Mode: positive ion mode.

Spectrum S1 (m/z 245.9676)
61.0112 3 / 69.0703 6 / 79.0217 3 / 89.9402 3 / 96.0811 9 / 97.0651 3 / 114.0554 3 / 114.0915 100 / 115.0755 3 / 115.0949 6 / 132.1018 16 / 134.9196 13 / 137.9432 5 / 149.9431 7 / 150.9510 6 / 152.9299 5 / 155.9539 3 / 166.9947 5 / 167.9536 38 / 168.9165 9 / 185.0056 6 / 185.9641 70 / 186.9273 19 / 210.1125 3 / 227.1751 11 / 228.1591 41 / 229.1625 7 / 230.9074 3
Likely inorganic or metal-containing ion. A better scan would help confirm this. Estimated probability 0.78. It comes off at 1.1 min.

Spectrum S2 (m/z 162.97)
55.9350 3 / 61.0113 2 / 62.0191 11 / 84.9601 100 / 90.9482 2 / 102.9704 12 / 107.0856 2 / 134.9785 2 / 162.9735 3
Likely inorganic or metal-containing ion. Estimated probability 0.80. It comes off at 1.1 min.

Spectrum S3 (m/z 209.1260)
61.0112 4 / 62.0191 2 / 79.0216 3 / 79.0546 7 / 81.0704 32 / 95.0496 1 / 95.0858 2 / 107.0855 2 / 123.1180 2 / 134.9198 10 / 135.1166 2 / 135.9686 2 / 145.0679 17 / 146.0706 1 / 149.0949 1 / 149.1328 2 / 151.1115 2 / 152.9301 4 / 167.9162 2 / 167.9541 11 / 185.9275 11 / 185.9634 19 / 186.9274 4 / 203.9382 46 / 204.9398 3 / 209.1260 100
Small ions: 81.0704 C6H9+. No confident formula. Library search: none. It comes off at 1.1 min.

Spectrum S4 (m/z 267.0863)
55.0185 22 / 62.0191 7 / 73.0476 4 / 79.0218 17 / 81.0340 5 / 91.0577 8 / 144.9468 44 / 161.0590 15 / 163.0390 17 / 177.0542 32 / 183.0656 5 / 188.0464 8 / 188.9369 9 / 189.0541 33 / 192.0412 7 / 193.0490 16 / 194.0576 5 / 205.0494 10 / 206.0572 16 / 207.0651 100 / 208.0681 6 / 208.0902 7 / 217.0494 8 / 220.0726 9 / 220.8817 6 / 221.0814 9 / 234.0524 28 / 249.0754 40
Small ions: 81.0340 C5H5O+, 55.0185 C3H3O+. No confident formula. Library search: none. It comes off at 1.1 min.

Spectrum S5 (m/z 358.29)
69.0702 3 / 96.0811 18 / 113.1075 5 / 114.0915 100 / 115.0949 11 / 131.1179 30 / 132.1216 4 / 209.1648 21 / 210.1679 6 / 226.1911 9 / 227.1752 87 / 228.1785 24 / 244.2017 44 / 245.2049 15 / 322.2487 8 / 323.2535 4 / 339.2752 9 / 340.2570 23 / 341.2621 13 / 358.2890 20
C18H37N4O3+; most likely C18H36N4O3 as [M+H]+. No structure assigned. The selected precursor is its M+1 isotope peak. Estimated probability 0.83. It comes off at 1.1 min.

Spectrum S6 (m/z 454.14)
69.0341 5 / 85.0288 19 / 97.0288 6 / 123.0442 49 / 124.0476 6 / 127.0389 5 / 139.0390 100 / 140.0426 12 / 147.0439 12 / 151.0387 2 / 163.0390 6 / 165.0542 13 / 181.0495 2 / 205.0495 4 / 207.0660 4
Small ions: 139.0390 C7H7O3+, 123.0442 C7H7O2+, 97.0288 C5H5O2+, 85.0288 C4H5O2+. No confident formula. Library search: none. It comes off at 1.1 min.

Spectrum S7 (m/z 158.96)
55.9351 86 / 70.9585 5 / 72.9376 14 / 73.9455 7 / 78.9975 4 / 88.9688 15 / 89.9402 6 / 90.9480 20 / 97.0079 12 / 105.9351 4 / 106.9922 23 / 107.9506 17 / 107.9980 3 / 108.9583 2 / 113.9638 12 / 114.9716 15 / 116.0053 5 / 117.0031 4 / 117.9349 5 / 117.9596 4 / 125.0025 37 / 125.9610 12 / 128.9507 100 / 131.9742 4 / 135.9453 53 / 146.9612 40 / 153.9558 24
Likely inorganic or metal-containing ion. Estimated probability 0.80. It comes off at 1.2 min.

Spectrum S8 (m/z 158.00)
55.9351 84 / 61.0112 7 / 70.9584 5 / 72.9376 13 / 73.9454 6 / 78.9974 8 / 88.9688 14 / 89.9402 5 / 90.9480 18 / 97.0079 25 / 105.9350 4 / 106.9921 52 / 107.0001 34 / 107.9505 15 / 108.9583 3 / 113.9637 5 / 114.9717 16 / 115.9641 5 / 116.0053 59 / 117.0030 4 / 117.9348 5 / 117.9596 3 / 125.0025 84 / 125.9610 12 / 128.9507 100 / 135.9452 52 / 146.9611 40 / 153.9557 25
Likely inorganic or metal-containing ion. Estimated probability 0.80. It comes off at 1.2 min.

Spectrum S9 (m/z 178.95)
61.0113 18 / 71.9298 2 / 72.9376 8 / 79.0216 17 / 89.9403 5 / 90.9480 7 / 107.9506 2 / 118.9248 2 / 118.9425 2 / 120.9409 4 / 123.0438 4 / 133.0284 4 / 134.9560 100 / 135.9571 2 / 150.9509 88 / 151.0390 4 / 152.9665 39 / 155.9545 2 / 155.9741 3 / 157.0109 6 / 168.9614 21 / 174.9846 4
Likely inorganic or metal-containing ion. Estimated probability 0.80. It comes off at 1.2 min.

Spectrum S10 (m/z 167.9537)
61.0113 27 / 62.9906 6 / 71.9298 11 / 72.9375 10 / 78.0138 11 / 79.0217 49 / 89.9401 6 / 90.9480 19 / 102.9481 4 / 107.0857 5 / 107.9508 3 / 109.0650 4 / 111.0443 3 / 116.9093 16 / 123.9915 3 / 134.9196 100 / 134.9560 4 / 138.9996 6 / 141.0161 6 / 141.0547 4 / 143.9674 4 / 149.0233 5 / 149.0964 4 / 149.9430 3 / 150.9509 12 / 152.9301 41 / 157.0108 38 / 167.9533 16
Likely iron adduct ion: FeC2H8O3S+. Estimated probability 0.97. It comes off at 1.2 min.

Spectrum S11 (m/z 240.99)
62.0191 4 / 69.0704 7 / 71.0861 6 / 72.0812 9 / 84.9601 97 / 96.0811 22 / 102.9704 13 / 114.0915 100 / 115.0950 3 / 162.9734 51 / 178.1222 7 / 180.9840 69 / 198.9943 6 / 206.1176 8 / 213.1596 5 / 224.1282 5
Likely inorganic or metal-containing ion. A better scan would help confirm this. Estimated probability 0.78. It comes off at 1.2 min.

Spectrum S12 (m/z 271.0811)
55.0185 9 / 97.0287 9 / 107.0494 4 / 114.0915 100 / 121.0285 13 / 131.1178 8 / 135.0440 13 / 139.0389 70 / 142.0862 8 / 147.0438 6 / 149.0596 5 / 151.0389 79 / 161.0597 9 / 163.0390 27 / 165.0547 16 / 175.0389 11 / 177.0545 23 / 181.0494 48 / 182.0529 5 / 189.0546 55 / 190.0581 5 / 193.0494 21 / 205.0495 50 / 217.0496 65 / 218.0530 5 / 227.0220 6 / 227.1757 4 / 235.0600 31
Small ions: 139.0389 C7H7O3+, 97.0287 C5H5O2+, 55.0185 C3H3O+. No confident formula. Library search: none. It comes off at 1.2 min.

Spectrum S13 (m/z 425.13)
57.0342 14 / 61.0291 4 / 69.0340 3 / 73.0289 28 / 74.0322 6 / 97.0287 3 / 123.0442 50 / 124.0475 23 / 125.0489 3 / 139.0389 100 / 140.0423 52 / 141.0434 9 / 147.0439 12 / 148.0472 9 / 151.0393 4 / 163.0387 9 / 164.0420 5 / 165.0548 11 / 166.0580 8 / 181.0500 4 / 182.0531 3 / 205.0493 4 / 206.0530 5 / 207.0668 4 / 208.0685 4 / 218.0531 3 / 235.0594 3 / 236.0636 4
Small ions: 139.0389 C7H7O3+, 123.0442 C7H7O2+, 73.0289 C3H5O2+, 57.0342 C3H5O+. No confident formula. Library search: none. It comes off at 1.3 min.

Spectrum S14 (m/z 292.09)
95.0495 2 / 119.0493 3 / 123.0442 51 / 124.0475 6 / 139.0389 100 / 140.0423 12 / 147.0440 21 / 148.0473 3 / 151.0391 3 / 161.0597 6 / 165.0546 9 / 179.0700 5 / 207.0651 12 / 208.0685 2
Likely epicatechin, Oc1cc(O)c2c(c1)OC(c1ccc(O)c(O)c1)C(O)C2 (C15H14O6, [M+H]+). Class: Flavonoids. The selected precursor is its M+1 isotope peak. Estimated probability 0.77. It comes off at 1.3 min.

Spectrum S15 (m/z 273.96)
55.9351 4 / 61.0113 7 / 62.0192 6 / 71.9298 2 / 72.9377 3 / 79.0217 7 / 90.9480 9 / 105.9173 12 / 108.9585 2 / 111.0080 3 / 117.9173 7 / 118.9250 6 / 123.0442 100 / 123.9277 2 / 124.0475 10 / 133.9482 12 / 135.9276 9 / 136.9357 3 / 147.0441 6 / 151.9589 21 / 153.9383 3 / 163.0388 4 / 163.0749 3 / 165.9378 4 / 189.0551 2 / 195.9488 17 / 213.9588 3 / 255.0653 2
Likely inorganic or metal-containing ion. Estimated probability 0.80. It comes off at 1.3 min.

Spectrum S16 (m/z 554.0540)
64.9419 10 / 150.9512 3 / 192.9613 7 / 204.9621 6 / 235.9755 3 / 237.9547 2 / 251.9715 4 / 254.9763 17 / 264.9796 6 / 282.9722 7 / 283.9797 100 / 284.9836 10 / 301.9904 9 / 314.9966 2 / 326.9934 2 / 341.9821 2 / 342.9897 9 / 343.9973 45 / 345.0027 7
Likely inorganic or metal-containing ion. Estimated probability 0.80. It comes off at 1.3 min.

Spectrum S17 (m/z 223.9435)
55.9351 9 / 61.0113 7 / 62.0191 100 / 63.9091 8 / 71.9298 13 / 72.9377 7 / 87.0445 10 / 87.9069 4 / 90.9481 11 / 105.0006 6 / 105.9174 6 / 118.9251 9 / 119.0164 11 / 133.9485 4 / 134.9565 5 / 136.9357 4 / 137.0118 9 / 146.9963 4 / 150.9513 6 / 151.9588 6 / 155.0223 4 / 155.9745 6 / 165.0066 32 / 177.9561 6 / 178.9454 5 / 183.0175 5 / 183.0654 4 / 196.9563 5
Likely inorganic or metal-containing ion. Estimated probability 0.80. It comes off at 1.3 min.

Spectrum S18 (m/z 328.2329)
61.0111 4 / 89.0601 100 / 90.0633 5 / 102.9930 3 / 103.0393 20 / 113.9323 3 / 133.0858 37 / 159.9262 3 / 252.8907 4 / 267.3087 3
Small ions: 103.0393 C4H7O3+, 89.0601 C4H9O2+. Possible markers: 89.0601 (polyethylene glycol unit). No confident formula. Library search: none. It comes off at 1.3 min.

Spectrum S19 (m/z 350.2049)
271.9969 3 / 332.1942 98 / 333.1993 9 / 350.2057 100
No confident formula. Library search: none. It comes off at 1.3 min.

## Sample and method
Organism: Euphorbiaceae
Acquired on: Q-Exactive Plus
Preparation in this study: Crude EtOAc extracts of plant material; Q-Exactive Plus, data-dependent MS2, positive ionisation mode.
Extract: ethyl acetate
Setting: New Caledonia
Material: plant crude extract
Method: Q-Exactive Plus, ddMS2, positive mode
Study: New Caledonian Euphorbiaceae part1
Accession: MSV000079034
